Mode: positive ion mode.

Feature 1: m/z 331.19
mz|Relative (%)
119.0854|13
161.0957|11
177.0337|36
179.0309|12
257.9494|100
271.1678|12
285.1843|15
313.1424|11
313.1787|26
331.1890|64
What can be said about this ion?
By mass alone: 119.0854 C9H11+. RT = 8.7 min

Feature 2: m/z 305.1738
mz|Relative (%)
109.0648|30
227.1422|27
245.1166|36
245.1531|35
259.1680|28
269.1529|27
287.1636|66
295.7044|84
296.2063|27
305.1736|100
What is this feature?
By mass alone: 109.0648 C7H9O+. RT = 8.4 min

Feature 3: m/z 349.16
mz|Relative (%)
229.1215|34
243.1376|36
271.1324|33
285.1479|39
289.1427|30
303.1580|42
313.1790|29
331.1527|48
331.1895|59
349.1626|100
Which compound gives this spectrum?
Reads as calcium adduct ion (CaC14H31NO4S+). Estimated probability 0.60. RT = 7.3 min

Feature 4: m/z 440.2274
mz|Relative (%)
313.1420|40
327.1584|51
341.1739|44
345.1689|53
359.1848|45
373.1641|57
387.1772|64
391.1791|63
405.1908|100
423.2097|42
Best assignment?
Unknown. RT = 7.5 min

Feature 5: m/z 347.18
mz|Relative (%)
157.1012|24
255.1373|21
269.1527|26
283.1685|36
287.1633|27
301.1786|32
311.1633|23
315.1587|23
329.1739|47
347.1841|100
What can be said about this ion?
Reads as calcium adduct ion (CaC15H33NO3S+). Estimated probability 0.51. RT = 8.2 min

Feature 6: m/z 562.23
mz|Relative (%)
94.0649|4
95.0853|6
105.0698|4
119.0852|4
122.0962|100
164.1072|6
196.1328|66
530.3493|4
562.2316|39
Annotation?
By mass alone: 164.1072 C10H14NO+, 122.0962 C8H12N+, 95.0853 C7H11+. RT = 8.4 min

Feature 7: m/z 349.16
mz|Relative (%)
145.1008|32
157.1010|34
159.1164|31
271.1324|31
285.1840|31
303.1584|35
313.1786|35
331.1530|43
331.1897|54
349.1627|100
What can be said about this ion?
Reads as calcium adduct ion (CaC14H31NO4S+). Estimated probability 0.60. RT = 7.7 min

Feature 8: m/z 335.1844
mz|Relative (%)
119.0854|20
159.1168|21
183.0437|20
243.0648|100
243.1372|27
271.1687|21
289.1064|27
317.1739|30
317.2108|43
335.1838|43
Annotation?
By mass alone: 159.1168 C12H15+, 119.0854 C9H11+. RT = 8.0 min

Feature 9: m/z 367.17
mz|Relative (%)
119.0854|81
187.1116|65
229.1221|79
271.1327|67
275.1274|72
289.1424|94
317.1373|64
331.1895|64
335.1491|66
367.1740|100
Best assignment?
Reads as calcium adduct ion (CaC14H33NO5S+). Estimated probability 0.51. RT = 7.5 min

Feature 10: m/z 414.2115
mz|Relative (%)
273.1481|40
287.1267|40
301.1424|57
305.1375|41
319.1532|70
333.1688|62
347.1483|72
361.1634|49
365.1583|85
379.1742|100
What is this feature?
Unknown. RT = 7.2 min

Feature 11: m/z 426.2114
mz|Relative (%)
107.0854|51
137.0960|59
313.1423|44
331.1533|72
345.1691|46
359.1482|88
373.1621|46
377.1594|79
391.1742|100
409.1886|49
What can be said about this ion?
By mass alone: 137.0960 C9H13O+, 107.0854 C8H11+. RT = 7.2 min

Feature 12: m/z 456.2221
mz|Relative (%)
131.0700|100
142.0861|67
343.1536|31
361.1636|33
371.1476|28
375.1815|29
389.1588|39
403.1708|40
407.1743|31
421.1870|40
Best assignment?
By mass alone: 142.0861 C7H12NO2+, 131.0700 C6H11O3+. RT = 7.1 min

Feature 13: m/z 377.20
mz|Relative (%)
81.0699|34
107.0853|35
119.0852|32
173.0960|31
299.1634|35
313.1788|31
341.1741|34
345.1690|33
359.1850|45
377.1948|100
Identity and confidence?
Reads as calcium adduct ion (CaC17H36NO3Cl+). Estimated probability 0.51. RT = 7.7 min

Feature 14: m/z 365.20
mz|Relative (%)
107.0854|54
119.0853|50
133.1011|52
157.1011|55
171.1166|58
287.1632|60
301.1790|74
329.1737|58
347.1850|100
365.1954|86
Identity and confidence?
Reads as calcium adduct ion (CaC16H36NO3Cl+). Estimated probability 0.64. RT = 8.0 min

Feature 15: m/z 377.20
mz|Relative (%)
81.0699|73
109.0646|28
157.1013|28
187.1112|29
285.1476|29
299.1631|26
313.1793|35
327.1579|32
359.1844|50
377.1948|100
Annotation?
Reads as calcium adduct ion (CaC17H36NO3Cl+). Estimated probability 0.51. RT = 8.0 min
